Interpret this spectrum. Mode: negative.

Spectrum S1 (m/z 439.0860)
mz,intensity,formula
78.959,257,O3P-
96.969,999,H2O4P-
271.919,30,
Which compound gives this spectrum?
Best ion formula, uncertain: C12H24O15P-. A better scan would help confirm this. Eluted at 6.4 min. CE 35.
Chance of each structure for C11H23O13P [M+HCOO]-: O=P(O)(O)OC1C(CO)OC(OC(CO)C(O)C(O)CO)C(O)C1O, p=6%; O=P(O)(O)OCC(OC1OC(CO)C(O)C(O)C1O)C(O)C(O)CO, p=4%; other, p=90%

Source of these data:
Organism: Vibrio cholerae
MS platform: Thermo Fusion Orbitrap
Study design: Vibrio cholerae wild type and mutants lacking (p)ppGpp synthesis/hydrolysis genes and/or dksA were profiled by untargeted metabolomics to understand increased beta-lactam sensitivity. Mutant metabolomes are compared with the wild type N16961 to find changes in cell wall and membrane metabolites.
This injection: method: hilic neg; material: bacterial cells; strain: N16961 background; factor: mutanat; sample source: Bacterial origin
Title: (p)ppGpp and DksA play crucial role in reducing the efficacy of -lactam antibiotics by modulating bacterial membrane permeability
